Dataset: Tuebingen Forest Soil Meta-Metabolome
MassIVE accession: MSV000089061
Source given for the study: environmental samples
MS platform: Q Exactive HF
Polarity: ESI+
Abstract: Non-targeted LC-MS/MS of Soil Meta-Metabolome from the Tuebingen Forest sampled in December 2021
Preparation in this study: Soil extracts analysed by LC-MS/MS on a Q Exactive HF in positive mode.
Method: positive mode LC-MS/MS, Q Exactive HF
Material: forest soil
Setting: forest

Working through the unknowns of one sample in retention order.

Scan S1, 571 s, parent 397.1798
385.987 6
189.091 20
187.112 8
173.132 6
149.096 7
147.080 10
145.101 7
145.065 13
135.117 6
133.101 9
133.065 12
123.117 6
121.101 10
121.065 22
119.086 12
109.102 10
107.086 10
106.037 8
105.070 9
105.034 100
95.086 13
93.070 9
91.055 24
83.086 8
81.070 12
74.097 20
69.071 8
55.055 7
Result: Small ions: 121.065 C8H9O+, 119.086 C9H11+, 109.102 C8H13+, 107.086 C8H11+, 105.070 C8H9+, 95.086 C7H11+, 93.070 C7H9+, 91.055 C7H7+, 83.086 C6H11+, 81.070 C6H9+. No formula scored well. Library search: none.

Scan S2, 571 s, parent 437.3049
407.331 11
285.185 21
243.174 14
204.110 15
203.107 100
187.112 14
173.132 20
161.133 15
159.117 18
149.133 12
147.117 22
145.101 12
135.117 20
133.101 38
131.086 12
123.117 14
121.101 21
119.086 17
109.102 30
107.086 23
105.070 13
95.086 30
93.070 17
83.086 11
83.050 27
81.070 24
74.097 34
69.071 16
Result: Ion C29H41O3+, likely [M+H]+ of C29H40O3; structure open. Estimated probability 0.81.
Fragment ions: m/z 69.071 C5H9+; m/z 81.070 C6H9+; m/z 83.050 C5H7O+; m/z 83.086 C6H11+; m/z 93.070 C7H9+; m/z 95.086 C7H11+; m/z 105.070 C8H9+; m/z 107.086 C8H11+; m/z 109.102 C8H13+; m/z 119.086 C9H11+; m/z 149.133 C11H17+; m/z 161.133 C12H17+; m/z 187.112 C13H15O+; m/z 203.107 C13H15O2+; m/z 243.174 C17H23O+; m/z 285.185 C19H25O2+

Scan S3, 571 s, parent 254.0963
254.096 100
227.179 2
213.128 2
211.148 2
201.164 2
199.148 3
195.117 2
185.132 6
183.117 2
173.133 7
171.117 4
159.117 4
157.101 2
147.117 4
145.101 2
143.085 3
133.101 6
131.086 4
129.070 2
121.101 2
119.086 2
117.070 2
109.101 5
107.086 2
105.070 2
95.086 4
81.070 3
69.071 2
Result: Small ions: 157.101 C12H13+, 129.070 C10H9+, 119.086 C9H11+, 117.070 C9H9+, 109.101 C8H13+, 107.086 C8H11+, 105.070 C8H9+, 95.086 C7H11+, 81.070 C6H9+. No formula scored well. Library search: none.

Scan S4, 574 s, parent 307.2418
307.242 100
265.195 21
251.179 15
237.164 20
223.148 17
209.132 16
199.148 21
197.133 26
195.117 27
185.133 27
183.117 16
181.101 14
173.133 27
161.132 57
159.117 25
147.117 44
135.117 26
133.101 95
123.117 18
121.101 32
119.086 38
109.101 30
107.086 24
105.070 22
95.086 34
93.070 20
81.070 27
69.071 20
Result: Ion formula probably C23H31+. Estimated probability 0.54.
Fragment ions: m/z 69.071 C5H9+; m/z 81.070 C6H9+; m/z 93.070 C7H9+; m/z 95.086 C7H11+; m/z 105.070 C8H9+; m/z 107.086 C8H11+; m/z 109.101 C8H13+; m/z 119.086 C9H11+; m/z 161.132 C12H17+; m/z 181.101 C14H13+; m/z 183.117 C14H15+; m/z 185.133 C14H17+; m/z 195.117 C15H15+; m/z 197.133 C15H17+; m/z 199.148 C15H19+; m/z 209.132 C16H17+ (loss of C7H14); m/z 223.148 C17H19+ (loss of C6H12); m/z 237.164 C18H21+ (loss of C5H10); m/z 251.179 C19H23+ (loss of C4H8); m/z 265.195 C20H25+ (loss of C3H6); m/z 307.242 C23H31+ precursor

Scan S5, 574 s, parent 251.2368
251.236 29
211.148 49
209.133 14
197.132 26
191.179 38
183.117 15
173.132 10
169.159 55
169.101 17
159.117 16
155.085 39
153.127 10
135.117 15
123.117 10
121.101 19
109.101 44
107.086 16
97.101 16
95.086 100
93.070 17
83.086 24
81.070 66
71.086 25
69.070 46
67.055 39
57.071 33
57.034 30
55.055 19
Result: Ion C17H31O+, likely [M+H]+ of C17H30O; structure open. Class: Organooxygen compounds. Estimated probability 0.81.
Fragment ions: m/z 55.055 C4H7+; m/z 57.034 C3H5O+; m/z 57.071 C4H9+; m/z 67.055 C5H7+; m/z 69.070 C5H9+; m/z 71.086 C5H11+; m/z 81.070 C6H9+; m/z 83.086 C6H11+; m/z 93.070 C7H9+; m/z 95.086 C7H11+; m/z 97.101 C7H13+; m/z 107.086 C8H11+; m/z 109.101 C8H13+; m/z 153.127 C10H17O+ (loss of C7H14); m/z 169.159 C11H21O+ (loss of C6H10); m/z 191.179 C14H23+ (loss of C3H8O); m/z 251.236 C17H31O+ precursor
Possible structures for C17H30O [M+H]+ (probability): CCCCCCCCC(=O)C=CC1CCCCC1 (in silico), p=11%; other, p=89%

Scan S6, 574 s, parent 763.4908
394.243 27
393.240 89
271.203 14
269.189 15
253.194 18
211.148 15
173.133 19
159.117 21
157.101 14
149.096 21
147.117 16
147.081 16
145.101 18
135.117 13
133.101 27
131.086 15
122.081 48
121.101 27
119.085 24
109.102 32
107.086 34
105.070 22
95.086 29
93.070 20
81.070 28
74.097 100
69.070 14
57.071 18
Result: Small ions: 157.101 C12H13+, 122.081 C4H12NO3+, 119.085 C9H11+, 109.102 C8H13+, 107.086 C8H11+, 105.070 C8H9+, 95.086 C7H11+, 93.070 C7H9+, 81.070 C6H9+, 74.097 C4H12N+. No formula scored well. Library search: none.

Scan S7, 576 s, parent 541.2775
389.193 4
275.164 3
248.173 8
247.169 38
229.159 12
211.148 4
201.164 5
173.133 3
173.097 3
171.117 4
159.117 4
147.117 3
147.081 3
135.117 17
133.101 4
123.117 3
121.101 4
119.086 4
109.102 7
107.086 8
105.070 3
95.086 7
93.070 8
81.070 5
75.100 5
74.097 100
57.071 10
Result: Small ions: 109.102 C8H13+, 107.086 C8H11+, 95.086 C7H11+, 93.070 C7H9+. No formula scored well. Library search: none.

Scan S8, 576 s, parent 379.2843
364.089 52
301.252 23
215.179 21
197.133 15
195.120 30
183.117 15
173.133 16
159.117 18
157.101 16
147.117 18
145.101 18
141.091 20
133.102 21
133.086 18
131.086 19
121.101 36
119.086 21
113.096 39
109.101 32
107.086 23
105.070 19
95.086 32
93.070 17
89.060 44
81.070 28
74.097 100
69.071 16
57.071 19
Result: Ion C23H39O4+, likely [M+H]+ of C23H38O4; structure open. Estimated probability 0.91.
Fragment ions: m/z 57.071 C4H9+; m/z 69.071 C5H9+; m/z 81.070 C6H9+; m/z 93.070 C7H9+; m/z 95.086 C7H11+; m/z 105.070 C8H9+; m/z 107.086 C8H11+; m/z 109.101 C8H13+; m/z 113.096 C7H13O+; m/z 119.086 C9H11+; m/z 141.091 C8H13O2+; m/z 157.101 C12H13+; m/z 183.117 C14H15+; m/z 197.133 C15H17+; m/z 215.179 C16H23+; m/z 301.252 C21H33O+ (loss of C2H6O3)

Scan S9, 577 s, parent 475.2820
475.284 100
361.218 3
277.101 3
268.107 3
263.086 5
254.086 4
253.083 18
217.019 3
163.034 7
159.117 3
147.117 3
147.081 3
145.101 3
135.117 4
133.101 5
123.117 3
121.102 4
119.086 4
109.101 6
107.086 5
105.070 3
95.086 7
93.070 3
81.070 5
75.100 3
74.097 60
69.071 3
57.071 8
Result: Composition C29H40NaO4+; not identified further. Another ion of the same compound would help confirm this.

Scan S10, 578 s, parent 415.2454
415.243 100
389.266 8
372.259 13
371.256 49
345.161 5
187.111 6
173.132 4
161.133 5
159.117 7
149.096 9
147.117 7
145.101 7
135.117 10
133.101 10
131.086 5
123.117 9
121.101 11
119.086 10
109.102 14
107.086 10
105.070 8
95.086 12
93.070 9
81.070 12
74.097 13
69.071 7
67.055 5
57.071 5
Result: Precursor loses CO2 to 371.256. Small ions: 161.133 C12H17+, 119.086 C9H11+, 109.102 C8H13+, 107.086 C8H11+, 105.070 C8H9+, 95.086 C7H11+, 93.070 C7H9+, 81.070 C6H9+, 74.097 C4H12N+, 67.055 C5H7+. No formula scored well. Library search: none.

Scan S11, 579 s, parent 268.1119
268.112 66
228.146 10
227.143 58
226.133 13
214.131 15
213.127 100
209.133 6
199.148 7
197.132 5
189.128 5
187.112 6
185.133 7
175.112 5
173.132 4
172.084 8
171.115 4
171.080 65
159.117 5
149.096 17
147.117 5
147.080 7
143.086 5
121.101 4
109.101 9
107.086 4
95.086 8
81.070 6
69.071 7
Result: Small ions: 147.080 C10H11O+, 143.086 C11H11+, 109.101 C8H13+, 95.086 C7H11+, 81.070 C6H9+. No formula scored well. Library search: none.

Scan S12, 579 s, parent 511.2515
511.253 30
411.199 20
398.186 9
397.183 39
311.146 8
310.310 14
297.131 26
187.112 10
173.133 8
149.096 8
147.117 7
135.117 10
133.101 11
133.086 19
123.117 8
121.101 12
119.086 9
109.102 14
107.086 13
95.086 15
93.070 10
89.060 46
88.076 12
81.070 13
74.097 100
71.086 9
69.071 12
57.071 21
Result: Ion formula probably C22H35N6O8+. This spectrum alone may not be enough to confirm it. Estimated probability 0.55.
Fragment ions: m/z 57.071 C4H9+; m/z 69.071 C5H9+; m/z 71.086 C5H11+; m/z 74.097 C4H12N+; m/z 81.070 C6H9+; m/z 88.076 C4H10NO+; m/z 89.060 C4H9O2+; m/z 93.070 C7H9+; m/z 95.086 C7H11+; m/z 107.086 C8H11+; m/z 109.102 C8H13+; m/z 119.086 C9H11+; m/z 187.112 C13H15O+; m/z 397.183 C16H25N6O6+; m/z 411.199 C17H27N6O6+; m/z 511.253 C22H35N6O8+ precursor

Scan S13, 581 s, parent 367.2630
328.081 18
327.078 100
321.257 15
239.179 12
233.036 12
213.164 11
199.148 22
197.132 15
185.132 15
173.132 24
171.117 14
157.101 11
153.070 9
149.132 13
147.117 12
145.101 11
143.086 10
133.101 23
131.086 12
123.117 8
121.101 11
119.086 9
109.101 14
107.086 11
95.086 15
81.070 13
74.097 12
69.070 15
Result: Ion formula probably C25H35O2+. Estimated probability 0.81.
Fragment ions: m/z 69.070 C5H9+; m/z 81.070 C6H9+; m/z 95.086 C7H11+; m/z 107.086 C8H11+; m/z 109.101 C8H13+; m/z 119.086 C9H11+; m/z 143.086 C11H11+; m/z 149.132 C11H17+; m/z 153.070 C12H9+; m/z 157.101 C12H13+; m/z 171.117 C13H15+; m/z 185.132 C14H17+; m/z 197.132 C15H17+; m/z 199.148 C15H19+; m/z 213.164 C16H21+; m/z 239.179 C18H23+; m/z 321.257 C24H33+ (loss of CH2O2)

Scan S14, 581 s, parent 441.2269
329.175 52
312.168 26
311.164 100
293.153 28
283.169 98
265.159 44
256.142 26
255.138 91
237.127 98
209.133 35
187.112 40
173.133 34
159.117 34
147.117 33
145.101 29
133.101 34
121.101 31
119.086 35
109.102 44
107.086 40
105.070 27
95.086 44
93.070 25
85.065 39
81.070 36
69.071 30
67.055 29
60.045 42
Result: Ion formula probably C26H33O6+. Estimated probability 0.55.
Fragment ions: m/z 67.055 C5H7+; m/z 69.071 C5H9+; m/z 81.070 C6H9+; m/z 85.065 C5H9O+; m/z 93.070 C7H9+; m/z 95.086 C7H11+; m/z 105.070 C8H9+; m/z 107.086 C8H11+; m/z 109.102 C8H13+; m/z 119.086 C9H11+; m/z 187.112 C13H15O+; m/z 209.133 C16H17+; m/z 255.138 C17H19O2+; m/z 265.159 C19H21O+; m/z 283.169 C19H23O2+; m/z 293.153 C20H21O2+; m/z 311.164 C20H23O3+; m/z 329.175 C20H25O4+

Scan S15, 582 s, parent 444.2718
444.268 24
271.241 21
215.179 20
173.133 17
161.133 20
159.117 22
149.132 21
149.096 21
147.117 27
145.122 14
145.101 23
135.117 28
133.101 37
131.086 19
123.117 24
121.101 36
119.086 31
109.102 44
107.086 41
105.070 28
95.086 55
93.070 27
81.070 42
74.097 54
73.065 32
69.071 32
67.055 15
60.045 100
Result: Ion formula probably C24H39NNaO5+. Another ion of the same compound would help confirm this. Estimated probability 0.83.
Fragment ions: m/z 60.045 C2H6NO+; m/z 67.055 C5H7+; m/z 69.071 C5H9+; m/z 73.065 C4H9O+; m/z 74.097 C4H12N+; m/z 81.070 C6H9+; m/z 93.070 C7H9+; m/z 95.086 C7H11+; m/z 105.070 C8H9+; m/z 107.086 C8H11+; m/z 109.102 C8H13+; m/z 119.086 C9H11+; m/z 145.122 C8H17O2+; m/z 149.132 C11H17+; m/z 161.133 C12H17+; m/z 215.179 C16H23+; m/z 444.268 C24H39NNaO5+ precursor
